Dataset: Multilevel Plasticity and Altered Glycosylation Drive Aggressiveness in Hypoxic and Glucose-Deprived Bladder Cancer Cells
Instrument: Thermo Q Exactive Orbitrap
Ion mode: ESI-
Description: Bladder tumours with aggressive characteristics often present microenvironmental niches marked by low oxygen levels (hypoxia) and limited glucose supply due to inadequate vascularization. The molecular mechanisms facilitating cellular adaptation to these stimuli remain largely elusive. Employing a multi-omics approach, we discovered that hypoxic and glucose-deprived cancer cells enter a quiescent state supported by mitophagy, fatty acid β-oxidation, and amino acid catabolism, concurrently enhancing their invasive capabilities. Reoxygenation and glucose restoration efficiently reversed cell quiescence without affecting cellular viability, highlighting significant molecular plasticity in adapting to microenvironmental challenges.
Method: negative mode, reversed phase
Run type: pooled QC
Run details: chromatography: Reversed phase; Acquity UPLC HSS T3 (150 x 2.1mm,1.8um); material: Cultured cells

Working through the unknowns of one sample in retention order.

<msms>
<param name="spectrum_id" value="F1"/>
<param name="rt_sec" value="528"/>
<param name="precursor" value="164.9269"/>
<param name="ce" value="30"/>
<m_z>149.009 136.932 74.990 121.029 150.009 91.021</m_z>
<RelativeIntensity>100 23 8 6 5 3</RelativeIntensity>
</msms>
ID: Likely inorganic or metal-containing ion. A better scan would help confirm this. (p = 0.78) The spectrum may be mixed.

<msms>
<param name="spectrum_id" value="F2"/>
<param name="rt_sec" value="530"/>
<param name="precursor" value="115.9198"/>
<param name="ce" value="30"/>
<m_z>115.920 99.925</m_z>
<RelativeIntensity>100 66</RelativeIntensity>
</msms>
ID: Likely inorganic or metal-containing ion. (p = 0.80)

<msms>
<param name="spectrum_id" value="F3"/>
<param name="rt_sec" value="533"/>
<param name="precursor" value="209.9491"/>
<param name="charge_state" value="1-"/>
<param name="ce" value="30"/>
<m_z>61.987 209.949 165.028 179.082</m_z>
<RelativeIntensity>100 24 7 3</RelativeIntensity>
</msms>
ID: Likely inorganic or metal-containing ion. A better scan would help confirm this. (p = 0.78)

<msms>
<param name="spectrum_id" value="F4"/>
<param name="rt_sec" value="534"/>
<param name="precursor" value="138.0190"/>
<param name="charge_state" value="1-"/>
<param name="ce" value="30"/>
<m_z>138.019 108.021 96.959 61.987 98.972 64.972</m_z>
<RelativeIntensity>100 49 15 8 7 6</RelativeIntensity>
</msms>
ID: Likely inorganic or metal-containing ion. (p = 0.65)

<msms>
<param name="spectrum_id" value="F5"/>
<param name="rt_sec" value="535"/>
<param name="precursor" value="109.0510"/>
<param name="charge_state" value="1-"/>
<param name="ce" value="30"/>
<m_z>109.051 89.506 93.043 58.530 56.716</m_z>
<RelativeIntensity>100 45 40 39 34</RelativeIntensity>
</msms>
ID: Tentative composition C3H9O4-. A better scan would help confirm this.

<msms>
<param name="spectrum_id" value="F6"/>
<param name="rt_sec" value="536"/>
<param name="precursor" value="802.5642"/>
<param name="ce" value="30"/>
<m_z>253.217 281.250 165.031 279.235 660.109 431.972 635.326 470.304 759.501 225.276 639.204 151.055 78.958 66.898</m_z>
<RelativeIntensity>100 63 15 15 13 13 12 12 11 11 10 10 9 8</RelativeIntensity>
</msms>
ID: Ion formula C43H81NO10P-; adduct and structure open. Likely class: Glycerophospholipids. A better scan would help confirm this. (p = 0.94).
Peaks: m/z 151.055 C12H7- | m/z 253.217 C16H29O2- | m/z 279.235 C18H31O2- | m/z 281.250 C18H33O2-

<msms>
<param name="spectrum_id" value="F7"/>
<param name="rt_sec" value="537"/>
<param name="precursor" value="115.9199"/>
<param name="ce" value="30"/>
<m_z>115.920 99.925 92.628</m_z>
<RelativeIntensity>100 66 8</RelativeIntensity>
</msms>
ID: Likely inorganic or metal-containing ion. A better scan would help confirm this. (p = 0.78)

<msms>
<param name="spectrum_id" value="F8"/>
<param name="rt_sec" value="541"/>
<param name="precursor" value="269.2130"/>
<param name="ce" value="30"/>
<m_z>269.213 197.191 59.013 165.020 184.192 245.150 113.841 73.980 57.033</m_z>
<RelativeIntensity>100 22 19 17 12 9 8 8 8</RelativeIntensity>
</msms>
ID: Tentative composition C16H29O3-. A better scan would help confirm this.

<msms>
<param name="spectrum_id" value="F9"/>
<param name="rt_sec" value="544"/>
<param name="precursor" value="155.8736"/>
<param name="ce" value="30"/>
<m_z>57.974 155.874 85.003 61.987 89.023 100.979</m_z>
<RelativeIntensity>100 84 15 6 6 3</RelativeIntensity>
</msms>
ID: Likely inorganic or metal-containing ion. (p = 0.80)

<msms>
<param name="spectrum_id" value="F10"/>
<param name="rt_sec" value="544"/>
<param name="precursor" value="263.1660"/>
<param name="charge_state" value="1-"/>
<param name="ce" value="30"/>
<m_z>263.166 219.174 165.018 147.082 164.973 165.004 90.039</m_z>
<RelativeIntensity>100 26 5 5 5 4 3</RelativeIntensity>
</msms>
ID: Tentative composition C16H23O3-. A better scan would help confirm this.

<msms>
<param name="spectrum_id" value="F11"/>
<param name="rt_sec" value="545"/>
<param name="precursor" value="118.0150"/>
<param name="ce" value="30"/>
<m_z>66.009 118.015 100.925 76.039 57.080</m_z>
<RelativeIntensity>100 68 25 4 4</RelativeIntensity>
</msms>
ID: Ion formula C3H4NO4-; adduct and structure open. A better scan would help confirm this. The spectrum may be mixed.

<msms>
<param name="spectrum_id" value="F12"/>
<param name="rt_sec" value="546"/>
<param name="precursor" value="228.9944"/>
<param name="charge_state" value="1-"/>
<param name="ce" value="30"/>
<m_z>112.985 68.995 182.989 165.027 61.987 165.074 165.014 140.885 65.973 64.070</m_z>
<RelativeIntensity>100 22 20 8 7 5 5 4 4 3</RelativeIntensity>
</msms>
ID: Ion formula C4H3F6O4-; adduct and structure open. A better scan would help confirm this.

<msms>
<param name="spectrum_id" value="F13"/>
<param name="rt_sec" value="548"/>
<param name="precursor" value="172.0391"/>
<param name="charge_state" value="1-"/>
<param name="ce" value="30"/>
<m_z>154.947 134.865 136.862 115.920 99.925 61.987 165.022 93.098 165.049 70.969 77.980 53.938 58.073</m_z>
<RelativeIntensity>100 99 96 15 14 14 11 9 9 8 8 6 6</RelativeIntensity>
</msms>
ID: Likely inorganic or metal-containing ion. (p = 0.80) The spectrum may be mixed.

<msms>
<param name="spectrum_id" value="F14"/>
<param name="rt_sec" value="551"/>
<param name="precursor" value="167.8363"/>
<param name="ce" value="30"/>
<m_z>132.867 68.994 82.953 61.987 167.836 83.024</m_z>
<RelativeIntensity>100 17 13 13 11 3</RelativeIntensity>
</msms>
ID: Likely inorganic or metal-containing ion. (p = 0.80)

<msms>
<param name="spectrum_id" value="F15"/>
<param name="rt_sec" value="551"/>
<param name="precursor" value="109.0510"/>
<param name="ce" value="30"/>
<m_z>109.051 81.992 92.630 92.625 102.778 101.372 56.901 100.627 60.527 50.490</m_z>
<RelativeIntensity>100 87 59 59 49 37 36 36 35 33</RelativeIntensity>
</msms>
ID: Tentative composition C3H9O4-. A better scan would help confirm this. Much of the strong signal is not assigned to this ion.

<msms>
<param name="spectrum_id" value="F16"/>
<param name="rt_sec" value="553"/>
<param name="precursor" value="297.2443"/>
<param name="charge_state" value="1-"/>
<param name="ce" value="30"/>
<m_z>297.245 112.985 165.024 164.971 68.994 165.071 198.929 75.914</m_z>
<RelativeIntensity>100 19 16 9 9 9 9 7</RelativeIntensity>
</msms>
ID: Tentative composition C18H33O3-. A better scan would help confirm this.

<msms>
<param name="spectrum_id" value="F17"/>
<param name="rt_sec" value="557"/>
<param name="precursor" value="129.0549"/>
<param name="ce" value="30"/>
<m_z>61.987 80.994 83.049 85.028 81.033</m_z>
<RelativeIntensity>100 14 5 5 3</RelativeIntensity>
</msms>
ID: Tentative composition C6H9O3-. Much of the strong signal is not assigned to this ion. The spectrum may be mixed.

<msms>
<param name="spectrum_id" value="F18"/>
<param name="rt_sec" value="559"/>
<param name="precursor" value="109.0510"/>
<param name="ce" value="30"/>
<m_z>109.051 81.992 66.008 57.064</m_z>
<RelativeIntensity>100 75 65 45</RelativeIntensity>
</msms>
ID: Tentative composition C3H9O4-. A better scan would help confirm this. Much of the strong signal is not assigned to this ion.

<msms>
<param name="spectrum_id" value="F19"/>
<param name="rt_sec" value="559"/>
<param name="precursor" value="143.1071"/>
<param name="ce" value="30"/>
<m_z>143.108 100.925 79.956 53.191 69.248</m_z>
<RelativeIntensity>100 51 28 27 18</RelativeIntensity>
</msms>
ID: Likely inorganic or metal-containing ion. (p = 0.80)
